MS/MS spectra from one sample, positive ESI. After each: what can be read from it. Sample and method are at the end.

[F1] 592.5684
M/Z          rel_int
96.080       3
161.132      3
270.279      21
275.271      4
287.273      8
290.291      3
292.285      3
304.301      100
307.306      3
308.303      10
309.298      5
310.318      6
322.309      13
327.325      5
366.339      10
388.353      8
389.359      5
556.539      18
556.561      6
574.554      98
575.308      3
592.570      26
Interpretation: Probably Cer 38:2;O2, C38H73NO3, as [M+H]+. Estimated probability 0.76. RT 712 s.
Peaks:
  592.570 = C38H74NO3+ (precursor)
  574.554 = C38H72NO2+ (loss of H2O)
  366.339 = C23H44NO2+
  327.325 = C21H43O2+
  322.309 = C21H40NO+
  304.301 = C21H38N+
  287.273 = C21H35+
  270.279 = C17H36NO+

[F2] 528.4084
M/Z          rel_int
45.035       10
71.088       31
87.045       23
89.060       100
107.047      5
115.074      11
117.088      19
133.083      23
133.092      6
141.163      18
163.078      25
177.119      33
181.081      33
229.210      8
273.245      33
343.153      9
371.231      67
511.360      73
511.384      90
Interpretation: Ion formula probably C26H58NO9+. Estimated probability 0.64. RT 715 s.
Peaks:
  511.384 = C26H55O9+ (loss of NH3)
  371.231 = C16H35O9+
  141.163 = C10H21+
  89.060 = C4H9O2+
  87.045 = C4H7O2+
  45.035 = C2H5O+

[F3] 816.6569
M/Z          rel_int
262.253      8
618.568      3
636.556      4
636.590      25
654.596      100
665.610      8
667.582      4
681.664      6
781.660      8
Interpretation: Tentatively the lipid HexCer 40:1;O4 (C46H89NO10, [M+H]+). Estimated probability 0.62. RT 716 s.
Peaks:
  665.610 = C42H81O5+
  636.590 = C40H78NO4+
  262.253 = C18H32N+

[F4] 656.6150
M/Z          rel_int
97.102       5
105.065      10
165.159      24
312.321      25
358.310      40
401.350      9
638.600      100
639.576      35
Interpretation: Ion formula probably C40H82NO5+. A better scan would help confirm this. RT 717 s.

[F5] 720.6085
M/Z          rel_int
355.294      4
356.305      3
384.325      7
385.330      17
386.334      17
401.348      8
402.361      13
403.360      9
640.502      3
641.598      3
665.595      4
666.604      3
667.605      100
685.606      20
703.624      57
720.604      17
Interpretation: Ion formula probably C42H83NNaO6+. Another ion of the same compound would help confirm this. Estimated probability 0.67. RT 717 s.
Peaks:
  720.604 = C42H83NNaO6+ (precursor)
  402.361 = C23H48NO4+
  385.330 = C23H45O4+

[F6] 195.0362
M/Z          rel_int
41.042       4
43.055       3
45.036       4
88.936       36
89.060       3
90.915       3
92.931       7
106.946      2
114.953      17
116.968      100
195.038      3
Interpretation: Likely inorganic or metal-containing ion. Estimated probability 0.80. RT 718 s.

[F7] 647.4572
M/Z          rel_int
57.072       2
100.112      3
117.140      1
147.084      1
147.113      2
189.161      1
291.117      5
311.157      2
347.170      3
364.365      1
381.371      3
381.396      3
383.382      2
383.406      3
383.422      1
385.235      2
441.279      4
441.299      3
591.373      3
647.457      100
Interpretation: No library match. No confident formula. Small ions: 117.140 C6H17N2+, 100.112 C6H14N+. RT 718 s.

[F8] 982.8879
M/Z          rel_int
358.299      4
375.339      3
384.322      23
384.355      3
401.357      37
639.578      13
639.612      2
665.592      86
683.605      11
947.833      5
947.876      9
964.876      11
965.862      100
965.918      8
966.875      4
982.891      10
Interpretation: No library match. No confident formula. Losses from the precursor: NH3 to 965.862, H2O to 964.876. RT 724 s.

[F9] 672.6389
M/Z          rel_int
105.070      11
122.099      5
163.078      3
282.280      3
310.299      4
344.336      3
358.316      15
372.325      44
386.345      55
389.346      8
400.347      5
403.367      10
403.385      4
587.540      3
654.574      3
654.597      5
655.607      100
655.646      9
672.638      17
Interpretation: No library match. Candidate ion formulas, none certain: C43H82N3O2+ 0.43. Small ions: 105.070 C8H9+. RT 725 s.

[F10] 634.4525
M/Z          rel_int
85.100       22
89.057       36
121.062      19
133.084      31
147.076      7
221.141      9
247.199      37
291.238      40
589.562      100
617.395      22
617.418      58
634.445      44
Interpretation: Ion formula C33H64NO10+; adduct and structure open. RT 727 s.

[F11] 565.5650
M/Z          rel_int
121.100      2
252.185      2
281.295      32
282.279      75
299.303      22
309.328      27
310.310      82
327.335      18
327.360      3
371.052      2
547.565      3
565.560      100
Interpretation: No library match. Candidate ion formulas, none certain: C36H73N2O2+ 0.38. RT 727 s.

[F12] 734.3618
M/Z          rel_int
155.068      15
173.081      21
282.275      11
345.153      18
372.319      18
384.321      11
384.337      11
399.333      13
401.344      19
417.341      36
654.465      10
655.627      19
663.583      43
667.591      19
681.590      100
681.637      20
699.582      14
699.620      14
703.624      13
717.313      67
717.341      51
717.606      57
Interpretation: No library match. No confident formula. Losses from the precursor: NH3 to 717.341. RT 727 s.

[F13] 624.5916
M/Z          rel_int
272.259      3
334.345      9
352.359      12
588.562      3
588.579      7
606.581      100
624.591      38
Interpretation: Tentatively the lipid Cer 39:1;O3 (C39H77NO4, [M+H]+). Estimated probability 0.54. RT 732 s.
Peaks:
  624.591 = C39H78NO4+ (precursor)
  606.581 = C39H76NO3+ (loss of H2O)
  352.359 = C23H46NO+
  334.345 = C23H44N+

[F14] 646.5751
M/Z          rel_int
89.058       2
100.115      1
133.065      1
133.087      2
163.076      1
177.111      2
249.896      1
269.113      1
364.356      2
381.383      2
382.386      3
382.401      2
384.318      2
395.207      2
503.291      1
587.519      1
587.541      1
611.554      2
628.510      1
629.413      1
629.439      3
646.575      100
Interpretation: Ion formula C39H77NNaO4+; adduct and structure open. Another ion of the same compound would help confirm this. RT 733 s.

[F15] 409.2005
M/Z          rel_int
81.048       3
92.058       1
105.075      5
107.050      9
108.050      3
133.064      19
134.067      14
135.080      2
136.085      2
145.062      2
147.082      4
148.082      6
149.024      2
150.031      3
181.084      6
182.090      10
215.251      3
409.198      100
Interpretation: Ion formula probably C23H30NaO5+. Another ion of the same compound would help confirm this. Estimated probability 0.88. RT 735 s.
Peaks:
  409.198 = C23H30NaO5+ (precursor)
  181.084 = C8H14NaO3+
  149.024 = C8H5O3+
  147.082 = C10H11O+
  145.062 = C8H10NaO+
  135.080 = C9H11O+
  133.064 = C9H9O+
  107.050 = C7H7O+

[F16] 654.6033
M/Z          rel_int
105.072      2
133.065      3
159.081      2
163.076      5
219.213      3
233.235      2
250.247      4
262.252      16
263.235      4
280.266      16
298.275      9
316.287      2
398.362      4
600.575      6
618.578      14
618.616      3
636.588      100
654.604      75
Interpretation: Tentatively the lipid Cer 40:1;O4 (C40H79NO5, [M+H]+). Estimated probability 0.64. RT 735 s.
Peaks:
  654.604 = C40H80NO5+ (precursor)
  636.588 = C40H78NO4+ (loss of H2O)
  618.578 = C40H76NO3+ (loss of 2 H2O)
  600.575 = C40H74NO2+ (loss of 3 H2O)
  298.275 = C18H36NO2+
  280.266 = C18H34NO+
  263.235 = C18H31O+
  262.252 = C18H32N+
  163.076 = C10H11O2+

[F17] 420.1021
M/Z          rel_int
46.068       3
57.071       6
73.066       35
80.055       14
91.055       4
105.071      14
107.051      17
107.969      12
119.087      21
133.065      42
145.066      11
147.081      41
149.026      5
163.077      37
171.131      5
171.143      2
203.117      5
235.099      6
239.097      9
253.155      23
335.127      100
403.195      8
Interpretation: Ion formula probably C19H16F6NO3+. Estimated probability 0.54. RT 740 s.
Peaks:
  119.087 = C6H12FO+
  107.051 = C4H8FO2+
  73.066 = C4H9O+
  57.071 = C4H9+

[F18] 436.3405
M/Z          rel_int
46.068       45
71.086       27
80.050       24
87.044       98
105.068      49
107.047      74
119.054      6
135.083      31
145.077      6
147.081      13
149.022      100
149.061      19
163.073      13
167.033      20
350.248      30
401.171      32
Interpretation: Ion formula probably C26H46NO4+. Likely class: Benzene and substituted derivatives. Estimated probability 0.59. RT 740 s.
Peaks:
  167.033 = C8H7O4+
  149.061 = C9H9O2+
  149.022 = C8H5O3+
  147.081 = C10H11O+
  105.068 = C8H9+
  87.044 = C4H7O2+
  71.086 = C5H11+

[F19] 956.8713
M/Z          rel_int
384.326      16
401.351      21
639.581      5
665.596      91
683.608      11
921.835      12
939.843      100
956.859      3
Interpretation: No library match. No confident formula. Losses from the precursor: NH3 to 939.843, H2O + NH3 to 921.835. RT 740 s.

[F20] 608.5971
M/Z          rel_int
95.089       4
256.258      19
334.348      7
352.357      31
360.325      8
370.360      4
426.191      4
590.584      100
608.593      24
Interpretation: Likely formula C39H77NO3 ([M+H]+, ion C39H78NO3+). Likely class: Sphingolipids. Estimated probability 0.88. RT 742 s.
Peaks:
  608.593 = C39H78NO3+ (precursor)
  590.584 = C39H76NO2+ (loss of H2O)
  352.357 = C23H46NO+
  334.348 = C23H44N+

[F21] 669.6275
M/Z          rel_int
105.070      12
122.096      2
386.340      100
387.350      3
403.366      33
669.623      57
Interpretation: Tentatively CCCCCCCCCCCCCCCCCC(=O)NCc1cccc(CNC(=O)CCCCCCCCCCCCCCCCC)c1 or a related isomer (C44H80N2O2, [M+H]+). Estimated probability 0.60. RT 742 s.
Peaks:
  669.623 = C44H81N2O2+ (precursor)
  403.366 = C26H47N2O+
  386.340 = C26H44NO+
  105.070 = C8H9+
Candidates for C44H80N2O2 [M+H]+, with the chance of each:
  CCCCCCCCCCCCCCCCCC(=O)NCc1cccc(CNC(=O)CCCCCCCCCCCCCCCCC)c1 60%
  not listed 40%

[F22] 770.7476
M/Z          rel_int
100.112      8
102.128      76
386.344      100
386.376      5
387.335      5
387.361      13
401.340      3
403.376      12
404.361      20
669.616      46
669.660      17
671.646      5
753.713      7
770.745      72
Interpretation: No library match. No confident formula. Small ions: 102.128 C6H16N+, 100.112 C6H14N+. RT 742 s.

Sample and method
Source given for the study: unidentified soil organisms
MS platform: TripleTOF 5600
Material: soil
Method: positive mode, TripleTOF 5600
Project: Nitrogen deposition soil samples
Keywords: untargeted soil metabolomics
